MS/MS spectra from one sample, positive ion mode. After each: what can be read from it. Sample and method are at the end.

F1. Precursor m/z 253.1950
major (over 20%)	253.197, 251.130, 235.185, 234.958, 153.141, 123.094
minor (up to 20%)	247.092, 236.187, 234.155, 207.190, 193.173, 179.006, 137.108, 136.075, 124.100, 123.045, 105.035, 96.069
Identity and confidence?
Precursor loses H2O to 235.185, CH2O2 to 207.190, C2H4O2 to 193.173. Small ions: 153.141 C9H17N2+, 137.108 C8H13N2+. tR 3.2 min.

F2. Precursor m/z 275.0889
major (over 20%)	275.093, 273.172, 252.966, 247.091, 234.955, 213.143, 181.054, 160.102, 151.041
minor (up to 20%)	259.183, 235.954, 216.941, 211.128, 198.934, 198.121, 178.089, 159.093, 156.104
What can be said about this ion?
Unknown. tR 3.2 min.

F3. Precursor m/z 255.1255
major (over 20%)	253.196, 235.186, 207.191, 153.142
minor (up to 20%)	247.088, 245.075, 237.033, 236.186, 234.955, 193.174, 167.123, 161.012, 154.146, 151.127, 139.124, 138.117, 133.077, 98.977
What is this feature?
Unassigned. tR 3.5 min.

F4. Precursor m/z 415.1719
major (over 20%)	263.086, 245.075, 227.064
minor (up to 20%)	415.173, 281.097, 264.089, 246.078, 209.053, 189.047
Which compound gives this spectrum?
Tentative formulas, best first: C22H27N2O4S+ 0.09. tR 3.5 min.

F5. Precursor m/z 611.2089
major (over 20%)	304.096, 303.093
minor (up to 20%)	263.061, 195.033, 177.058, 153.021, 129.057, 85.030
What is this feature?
Small ions: 85.030 C4H5O2+. Tentative formulas, best first: C27H35N2O14+ 0.11. tR 3.5 min.

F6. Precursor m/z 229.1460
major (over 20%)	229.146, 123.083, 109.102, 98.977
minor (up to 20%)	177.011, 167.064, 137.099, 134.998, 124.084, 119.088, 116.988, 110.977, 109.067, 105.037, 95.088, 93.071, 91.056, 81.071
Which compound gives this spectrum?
Small ions: 123.083 C8H11O+, 109.067 C7H9O+, 93.071 C7H9+, 81.071 C6H9+. tR 3.6 min.

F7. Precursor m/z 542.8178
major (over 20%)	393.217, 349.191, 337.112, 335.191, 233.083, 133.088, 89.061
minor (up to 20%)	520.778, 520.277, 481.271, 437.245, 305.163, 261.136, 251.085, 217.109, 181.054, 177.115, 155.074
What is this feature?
Small ions: 89.061 C4H9O2+. Often a marker: 89.061 (polyethylene glycol unit); isomers are possible. tR 3.6 min.

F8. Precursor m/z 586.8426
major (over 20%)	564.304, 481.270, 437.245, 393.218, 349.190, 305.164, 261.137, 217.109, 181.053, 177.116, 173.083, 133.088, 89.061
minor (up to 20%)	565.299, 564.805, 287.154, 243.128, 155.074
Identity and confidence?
Small ions: 89.061 C4H9O2+. Often a marker: 89.061 (polyethylene glycol unit); isomers are possible. tR 3.7 min.

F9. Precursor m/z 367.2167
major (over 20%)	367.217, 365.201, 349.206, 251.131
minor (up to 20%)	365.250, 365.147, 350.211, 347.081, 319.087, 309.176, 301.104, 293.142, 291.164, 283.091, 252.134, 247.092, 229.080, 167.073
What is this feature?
Precursor loses H2O to 349.206. Tentative formulas, best first: C17H35O6S+ 0.47. tR 3.8 min.

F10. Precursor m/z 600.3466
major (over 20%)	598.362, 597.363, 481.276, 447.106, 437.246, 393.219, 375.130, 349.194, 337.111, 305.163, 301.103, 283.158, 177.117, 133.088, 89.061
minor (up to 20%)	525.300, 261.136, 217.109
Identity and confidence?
Small ions: 89.061 C4H9O2+. Often a marker: 89.061 (polyethylene glycol unit); isomers are possible. tR 3.8 min.

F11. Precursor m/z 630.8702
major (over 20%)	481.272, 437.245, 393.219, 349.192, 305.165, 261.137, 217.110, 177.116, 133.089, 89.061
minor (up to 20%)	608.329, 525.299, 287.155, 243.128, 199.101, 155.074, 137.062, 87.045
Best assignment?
Small ions: 89.061 C4H9O2+, 87.045 C4H7O2+. Often a marker: 89.061 (polyethylene glycol unit); isomers are possible. tR 3.8 min.

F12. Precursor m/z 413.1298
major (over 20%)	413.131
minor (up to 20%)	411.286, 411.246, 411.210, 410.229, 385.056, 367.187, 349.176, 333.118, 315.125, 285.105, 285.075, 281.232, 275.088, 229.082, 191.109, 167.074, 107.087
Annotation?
Small ions: 107.087 C8H11+. tR 3.8 min.

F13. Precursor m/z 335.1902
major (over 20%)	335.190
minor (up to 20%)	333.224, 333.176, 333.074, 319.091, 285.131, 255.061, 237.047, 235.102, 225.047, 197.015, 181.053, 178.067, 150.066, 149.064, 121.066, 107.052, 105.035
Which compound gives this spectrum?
Tentative formulas, best first: C17H27N4OS+ 0.15. tR 3.9 min.

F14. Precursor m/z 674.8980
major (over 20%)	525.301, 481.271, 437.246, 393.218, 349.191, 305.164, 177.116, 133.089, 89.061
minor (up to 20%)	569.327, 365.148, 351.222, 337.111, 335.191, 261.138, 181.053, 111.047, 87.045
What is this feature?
Small ions: 89.061 C4H9O2+, 87.045 C4H7O2+. Often a marker: 89.061 (polyethylene glycol unit); isomers are possible. tR 3.9 min.

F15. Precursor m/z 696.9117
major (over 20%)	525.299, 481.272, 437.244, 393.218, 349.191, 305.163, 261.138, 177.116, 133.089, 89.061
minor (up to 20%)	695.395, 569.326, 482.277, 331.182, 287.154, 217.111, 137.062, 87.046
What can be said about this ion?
Small ions: 89.061 C4H9O2+. Often a marker: 89.061 (polyethylene glycol unit); isomers are possible. tR 3.9 min.

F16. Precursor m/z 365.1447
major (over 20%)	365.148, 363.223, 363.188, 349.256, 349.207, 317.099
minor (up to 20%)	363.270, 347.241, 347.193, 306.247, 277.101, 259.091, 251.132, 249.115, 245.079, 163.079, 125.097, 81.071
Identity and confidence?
Small ions: 81.071 C6H9+. tR 3.9 min.

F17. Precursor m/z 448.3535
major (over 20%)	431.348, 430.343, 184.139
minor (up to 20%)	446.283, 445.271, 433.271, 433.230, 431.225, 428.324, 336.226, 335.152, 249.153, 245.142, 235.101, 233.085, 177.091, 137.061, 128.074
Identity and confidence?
Precursor loses H2O to 430.343. Tentative formulas, best first: C26H46N3O3+ 0.61. Top candidate: [M+H]+ of C26H45N3O3. Under C26H46N3O3+: fragment formulas: 430.343 C26H44N3O2+, 336.226 C18H30N3O3+, 177.091 C11H13O2+, 137.061 C8H9O2+. tR 4.0 min.

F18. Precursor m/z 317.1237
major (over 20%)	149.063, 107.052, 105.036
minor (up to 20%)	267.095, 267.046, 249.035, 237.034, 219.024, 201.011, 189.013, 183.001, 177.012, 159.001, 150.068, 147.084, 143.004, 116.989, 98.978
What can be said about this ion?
Ion formula probably C14H21O8+. The call may need more than this one scan. Much of the strong signal is not assigned to this ion. tR 4.1 min.

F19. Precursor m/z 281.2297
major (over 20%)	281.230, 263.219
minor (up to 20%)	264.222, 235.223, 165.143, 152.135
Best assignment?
Precursor loses H2O to 263.219, CH2O2 to 235.223. tR 4.1 min.

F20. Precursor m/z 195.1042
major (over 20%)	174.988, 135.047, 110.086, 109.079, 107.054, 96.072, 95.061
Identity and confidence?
Ion formula probably C11H15O3+. A better scan would help confirm this. tR 4.2 min.

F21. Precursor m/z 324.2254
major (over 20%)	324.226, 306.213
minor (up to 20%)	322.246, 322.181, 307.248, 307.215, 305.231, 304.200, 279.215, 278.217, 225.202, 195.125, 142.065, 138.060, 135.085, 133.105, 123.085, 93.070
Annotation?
Precursor loses H2O to 306.213, CH2O2 to 278.217. tR 4.3 min.

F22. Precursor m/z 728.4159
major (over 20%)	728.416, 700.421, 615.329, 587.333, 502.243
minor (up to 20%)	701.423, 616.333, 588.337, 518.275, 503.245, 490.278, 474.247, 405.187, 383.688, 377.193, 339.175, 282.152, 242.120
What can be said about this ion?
Precursor loses CO to 700.421. Tentative formulas, best first: C44H58NO8+ 0.32; C37H62NO13+ 0.23. tR 4.3 min.

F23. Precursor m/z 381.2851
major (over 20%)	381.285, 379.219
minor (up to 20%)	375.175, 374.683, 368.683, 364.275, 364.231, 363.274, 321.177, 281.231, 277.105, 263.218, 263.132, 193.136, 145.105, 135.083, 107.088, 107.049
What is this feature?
Precursor loses H2O to 363.274. Small ions: 107.088 C8H11+. tR 4.3 min.

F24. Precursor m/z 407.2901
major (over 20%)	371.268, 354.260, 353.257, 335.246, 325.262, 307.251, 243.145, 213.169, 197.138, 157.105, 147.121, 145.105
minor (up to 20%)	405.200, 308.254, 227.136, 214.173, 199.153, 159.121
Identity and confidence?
Precursor loses 2 H2O to 371.268, 3 H2O to 353.257. tR 4.3 min.

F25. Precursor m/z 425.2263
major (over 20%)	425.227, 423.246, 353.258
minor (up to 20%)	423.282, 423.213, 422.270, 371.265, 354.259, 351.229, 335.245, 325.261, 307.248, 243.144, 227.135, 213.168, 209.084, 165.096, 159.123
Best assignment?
Precursor loses C2H2O3 to 351.229. tR 4.4 min.

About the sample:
Organism: Homo sapiens
Mass spectrometer: impact
Run details: material: feces; extract: methanol-water (1:1); method: C18 reverse phase, positive ESI, Bruker Maxis Impact; clinical group: type 1 diabetes
Data set: SEED Grants - - Fecal
Keywords: GNPS, SEED Grants, Metabolomics, Fecal
